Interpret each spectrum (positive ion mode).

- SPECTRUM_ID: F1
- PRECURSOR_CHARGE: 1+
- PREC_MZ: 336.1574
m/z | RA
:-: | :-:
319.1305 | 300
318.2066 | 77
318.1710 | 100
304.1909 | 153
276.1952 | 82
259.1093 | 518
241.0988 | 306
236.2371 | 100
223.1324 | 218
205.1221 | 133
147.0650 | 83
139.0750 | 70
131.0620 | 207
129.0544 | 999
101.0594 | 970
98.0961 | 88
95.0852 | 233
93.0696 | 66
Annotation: Likely formula C15H23ClO5 ([M+NH4]+, ion C15H27ClNO5+). Eluted at 8.4 min.
Assigned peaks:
  m/z 319.1305 C15H24ClO5+ loss of NH3
  m/z 259.1093 C13H20ClO3+ loss of C2H7NO2
  m/z 241.0988 C13H18ClO2+ loss of C2H9NO3
  m/z 223.1324 C13H19O3+
  m/z 205.1221 C13H17O2+
  m/z 147.0650 C6H11O4+
  m/z 139.0750 C8H11O2+
  m/z 131.0620 C7H12Cl+
  m/z 129.0544 C6H9O3+
  m/z 101.0594 C5H9O2+
  m/z 95.0852 C7H11+
  m/z 93.0696 C7H9+

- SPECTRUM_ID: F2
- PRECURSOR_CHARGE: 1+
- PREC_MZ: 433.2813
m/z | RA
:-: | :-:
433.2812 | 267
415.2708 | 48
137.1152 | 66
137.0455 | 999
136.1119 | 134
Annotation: Ion formula probably C23H37N4O4+. Eluted at 8.5 min.
Assigned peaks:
  m/z 433.2812 C23H37N4O4+ (precursor)
  m/z 137.0455 C5H5N4O+
  m/z 136.1119 C9H14N+

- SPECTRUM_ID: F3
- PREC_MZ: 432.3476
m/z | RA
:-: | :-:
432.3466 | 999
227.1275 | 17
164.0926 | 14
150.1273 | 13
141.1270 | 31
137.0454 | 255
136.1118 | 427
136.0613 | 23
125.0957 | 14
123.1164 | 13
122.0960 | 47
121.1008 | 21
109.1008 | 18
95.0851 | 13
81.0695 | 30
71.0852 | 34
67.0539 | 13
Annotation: Ion formula probably C27H46NO3+. Eluted at 8.5 min.
Assigned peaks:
  m/z 432.3466 C27H46NO3+ (precursor)
  m/z 141.1270 C9H17O+
  m/z 136.1118 C9H14N+
  m/z 122.0960 C8H12N+
  m/z 121.1008 C9H13+
  m/z 109.1008 C8H13+
  m/z 81.0695 C6H9+
  m/z 71.0852 C5H11+

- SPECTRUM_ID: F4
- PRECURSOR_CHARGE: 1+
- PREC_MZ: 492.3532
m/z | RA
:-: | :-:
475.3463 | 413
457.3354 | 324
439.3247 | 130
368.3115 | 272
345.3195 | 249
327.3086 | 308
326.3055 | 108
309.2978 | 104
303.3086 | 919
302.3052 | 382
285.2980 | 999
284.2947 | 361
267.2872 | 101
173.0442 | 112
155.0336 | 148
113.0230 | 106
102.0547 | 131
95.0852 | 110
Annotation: The ion is C25H50NO8+. This scan alone may not settle the call. Eluted at 8.6 min.

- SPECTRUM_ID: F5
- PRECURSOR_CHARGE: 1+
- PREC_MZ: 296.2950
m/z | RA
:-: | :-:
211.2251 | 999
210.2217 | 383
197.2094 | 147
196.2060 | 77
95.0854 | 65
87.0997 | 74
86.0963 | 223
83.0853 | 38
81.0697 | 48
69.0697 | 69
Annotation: The ion is C19H38NO+. This scan alone may not settle the call. Some main peaks are unassigned, so the spectrum may be mixed. Eluted at 8.6 min.

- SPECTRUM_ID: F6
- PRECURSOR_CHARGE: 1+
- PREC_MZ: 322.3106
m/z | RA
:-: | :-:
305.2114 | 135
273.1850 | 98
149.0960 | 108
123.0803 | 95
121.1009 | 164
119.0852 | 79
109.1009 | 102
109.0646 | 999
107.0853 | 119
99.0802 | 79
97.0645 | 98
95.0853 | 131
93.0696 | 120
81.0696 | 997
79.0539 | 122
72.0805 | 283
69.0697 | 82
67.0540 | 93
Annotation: Ion formula probably C21H40NO+. This scan alone may not settle the call. Eluted at 8.6 min.
Assigned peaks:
  m/z 149.0960 C10H13O+
  m/z 123.0803 C8H11O+
  m/z 121.1009 C9H13+
  m/z 119.0852 C9H11+
  m/z 109.1009 C8H13+
  m/z 109.0646 C7H9O+
  m/z 107.0853 C8H11+
  m/z 99.0802 C6H11O+
  m/z 97.0645 C6H9O+
  m/z 95.0853 C7H11+
  m/z 93.0696 C7H9+
  m/z 81.0696 C6H9+
  m/z 79.0539 C6H7+
  m/z 72.0805 C4H10N+
  m/z 69.0697 C5H9+
  m/z 67.0540 C5H7+

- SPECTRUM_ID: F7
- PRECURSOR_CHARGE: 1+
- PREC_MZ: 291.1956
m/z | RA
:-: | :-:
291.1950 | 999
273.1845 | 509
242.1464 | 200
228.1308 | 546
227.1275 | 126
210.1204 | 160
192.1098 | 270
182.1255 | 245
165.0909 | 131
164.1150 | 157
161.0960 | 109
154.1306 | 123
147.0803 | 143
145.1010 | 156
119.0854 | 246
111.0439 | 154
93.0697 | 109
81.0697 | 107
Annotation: Likely formula C18H26O3 ([M+H]+, ion C18H27O3+). Eluted at 8.7 min.
Assigned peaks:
  m/z 291.1950 C18H27O3+ (precursor)
  m/z 273.1845 C18H25O2+ loss of H2O
  m/z 165.0909 C10H13O2+
  m/z 161.0960 C11H13O+
  m/z 147.0803 C10H11O+
  m/z 145.1010 C11H13+
  m/z 119.0854 C9H11+
  m/z 111.0439 C6H7O2+
  m/z 93.0697 C7H9+
  m/z 81.0697 C6H9+

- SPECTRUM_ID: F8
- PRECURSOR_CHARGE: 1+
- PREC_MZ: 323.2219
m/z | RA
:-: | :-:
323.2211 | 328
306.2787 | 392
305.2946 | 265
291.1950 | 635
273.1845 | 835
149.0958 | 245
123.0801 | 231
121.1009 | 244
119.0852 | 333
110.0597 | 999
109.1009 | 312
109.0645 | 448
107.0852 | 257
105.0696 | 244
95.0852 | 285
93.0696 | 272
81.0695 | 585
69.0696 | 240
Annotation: The ion is C19H31O4+. Eluted at 8.8 min.
Assigned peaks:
  m/z 323.2211 C19H31O4+ (precursor)
  m/z 291.1950 C18H27O3+ loss of CH4O
  m/z 273.1845 C18H25O2+ loss of CH6O2
  m/z 149.0958 C10H13O+
  m/z 123.0801 C8H11O+
  m/z 121.1009 C9H13+
  m/z 119.0852 C9H11+
  m/z 109.1009 C8H13+
  m/z 109.0645 C7H9O+
  m/z 107.0852 C8H11+
  m/z 105.0696 C8H9+
  m/z 95.0852 C7H11+
  m/z 93.0696 C7H9+
  m/z 81.0695 C6H9+
  m/z 69.0696 C5H9+

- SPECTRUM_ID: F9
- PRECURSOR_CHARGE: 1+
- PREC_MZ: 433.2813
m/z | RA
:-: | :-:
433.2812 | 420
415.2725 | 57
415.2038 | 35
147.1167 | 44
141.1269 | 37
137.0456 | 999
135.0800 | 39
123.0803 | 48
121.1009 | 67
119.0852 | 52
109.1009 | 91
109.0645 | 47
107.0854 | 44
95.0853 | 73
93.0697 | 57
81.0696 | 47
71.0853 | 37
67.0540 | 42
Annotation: Ion formula probably C23H37N4O4+. Eluted at 8.8 min.
Assigned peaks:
  m/z 433.2812 C23H37N4O4+ (precursor)
  m/z 147.1167 C11H15+
  m/z 137.0456 C5H5N4O+
  m/z 123.0803 C8H11O+
  m/z 121.1009 C9H13+
  m/z 119.0852 C9H11+
  m/z 109.1009 C8H13+
  m/z 109.0645 C7H9O+
  m/z 107.0854 C8H11+
  m/z 95.0853 C7H11+
  m/z 93.0697 C7H9+
  m/z 81.0696 C6H9+
  m/z 67.0540 C5H7+

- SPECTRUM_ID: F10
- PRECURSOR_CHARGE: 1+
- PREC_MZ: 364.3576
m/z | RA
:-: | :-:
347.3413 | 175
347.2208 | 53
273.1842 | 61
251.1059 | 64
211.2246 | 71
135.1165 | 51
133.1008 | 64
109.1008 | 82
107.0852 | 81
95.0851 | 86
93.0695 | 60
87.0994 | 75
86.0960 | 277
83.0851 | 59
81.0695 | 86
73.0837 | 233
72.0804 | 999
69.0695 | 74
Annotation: The ion is C24H46NO+. This scan alone may not settle the call. Eluted at 9.1 min.
Assigned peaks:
  m/z 135.1165 C10H15+
  m/z 133.1008 C10H13+
  m/z 109.1008 C8H13+
  m/z 107.0852 C8H11+
  m/z 95.0851 C7H11+
  m/z 93.0695 C7H9+
  m/z 86.0960 C5H12N+
  m/z 83.0851 C6H11+
  m/z 81.0695 C6H9+
  m/z 72.0804 C4H10N+
  m/z 69.0695 C5H9+
Structure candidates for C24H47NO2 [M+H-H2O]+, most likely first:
  3-methyl-2-[[(Z)-octadec-9-enyl]amino]pentanoic acid, CCCCCCCCC=CCCCCCCCCNC(C(=O)O)C(C)CC 0.07
  4-methyl-2-[[(Z)-octadec-9-enyl]amino]pentanoic acid, CCCCCCCCC=CCCCCCCCCNC(CC(C)C)C(=O)O 0.04
  not listed 0.89

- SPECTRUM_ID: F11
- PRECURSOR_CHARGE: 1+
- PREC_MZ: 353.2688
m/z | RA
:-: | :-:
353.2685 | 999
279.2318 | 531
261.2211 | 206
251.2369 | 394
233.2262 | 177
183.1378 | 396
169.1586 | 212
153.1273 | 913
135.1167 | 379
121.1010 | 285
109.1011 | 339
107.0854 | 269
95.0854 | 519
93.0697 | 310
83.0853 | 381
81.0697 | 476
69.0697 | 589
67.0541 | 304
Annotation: Tentatively the lipid MG 18:2;O (C21H38O5, [M+H-H2O]+). Eluted at 9.2 min.
Assigned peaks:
  m/z 353.2685 C21H37O4+ (precursor)
  m/z 279.2318 C18H31O2+ loss of C3H6O2
  m/z 261.2211 C18H29O+ loss of C3H8O3
  m/z 251.2369 C17H31O+
  m/z 233.2262 C17H29+
  m/z 183.1378 C11H19O2+
  m/z 169.1586 C11H21O+
  m/z 153.1273 C10H17O+
  m/z 135.1167 C10H15+
  m/z 121.1010 C9H13+
  m/z 109.1011 C8H13+
  m/z 107.0854 C8H11+
  m/z 95.0854 C7H11+
  m/z 93.0697 C7H9+
  m/z 83.0853 C6H11+
  m/z 81.0697 C6H9+
  m/z 69.0697 C5H9+
  m/z 67.0541 C5H7+

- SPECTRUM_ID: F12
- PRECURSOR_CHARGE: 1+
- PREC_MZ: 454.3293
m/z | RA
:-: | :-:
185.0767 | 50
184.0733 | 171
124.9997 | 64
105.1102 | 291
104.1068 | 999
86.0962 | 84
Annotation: Probably LPC O-14:0, C22H48NO6P, as [M+H]+. Eluted at 9.2 min.
Assigned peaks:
  m/z 184.0733 C5H15NO4P+
  m/z 124.9997 C2H6O4P+
  m/z 104.1068 C5H14NO+
  m/z 86.0962 C5H12N+

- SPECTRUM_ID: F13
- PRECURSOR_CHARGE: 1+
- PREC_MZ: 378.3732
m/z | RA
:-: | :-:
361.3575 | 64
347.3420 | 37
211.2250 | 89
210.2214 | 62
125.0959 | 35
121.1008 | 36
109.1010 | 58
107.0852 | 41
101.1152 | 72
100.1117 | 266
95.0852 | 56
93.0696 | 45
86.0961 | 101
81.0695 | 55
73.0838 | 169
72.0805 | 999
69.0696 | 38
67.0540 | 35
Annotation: Ion formula probably C25H48NO+. Eluted at 9.2 min.
Assigned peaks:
  m/z 210.2214 C14H28N+
  m/z 109.1010 C8H13+
  m/z 107.0852 C8H11+
  m/z 100.1117 C6H14N+
  m/z 95.0852 C7H11+
  m/z 93.0696 C7H9+
  m/z 86.0961 C5H12N+
  m/z 81.0695 C6H9+
  m/z 72.0805 C4H10N+

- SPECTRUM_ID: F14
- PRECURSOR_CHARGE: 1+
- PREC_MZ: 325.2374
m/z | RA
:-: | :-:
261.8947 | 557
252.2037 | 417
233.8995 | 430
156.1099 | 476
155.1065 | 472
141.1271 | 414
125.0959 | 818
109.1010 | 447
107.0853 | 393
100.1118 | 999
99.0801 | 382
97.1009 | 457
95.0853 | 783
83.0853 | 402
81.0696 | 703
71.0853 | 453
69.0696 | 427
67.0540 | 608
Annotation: Likely formula C19H32O4 ([M+H]+, ion C19H33O4+). Eluted at 9.3 min.
Assigned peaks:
  m/z 155.1065 C9H15O2+
  m/z 141.1271 C9H17O+
  m/z 125.0959 C8H13O+
  m/z 109.1010 C8H13+
  m/z 107.0853 C8H11+
  m/z 99.0801 C6H11O+
  m/z 97.1009 C7H13+
  m/z 95.0853 C7H11+
  m/z 83.0853 C6H11+
  m/z 81.0696 C6H9+
  m/z 71.0853 C5H11+
  m/z 69.0696 C5H9+
  m/z 67.0540 C5H7+

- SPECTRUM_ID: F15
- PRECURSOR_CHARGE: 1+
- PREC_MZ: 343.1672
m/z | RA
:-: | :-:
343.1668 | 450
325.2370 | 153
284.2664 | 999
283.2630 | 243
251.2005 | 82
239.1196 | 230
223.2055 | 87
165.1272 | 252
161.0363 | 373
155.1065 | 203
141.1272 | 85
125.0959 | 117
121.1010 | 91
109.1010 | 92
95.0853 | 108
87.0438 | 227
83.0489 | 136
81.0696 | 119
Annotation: Small ions: 165.1272 C11H17O+, 155.1065 C9H15O2+, 141.1272 C9H17O+, 125.0959 C8H13O+, 121.1010 C9H13+, 109.1010 C8H13+, 95.0853 C7H11+, 87.0438 C4H7O2+, 83.0489 C5H7O+, 81.0696 C6H9+. Formula: undetermined. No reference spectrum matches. Eluted at 9.3 min.

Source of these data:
Acquired on: Orbitrap Fusion Lumos
Sample: material: algal extract; method: positive mode, MS2, Orbitrap Fusion Lumos
Title: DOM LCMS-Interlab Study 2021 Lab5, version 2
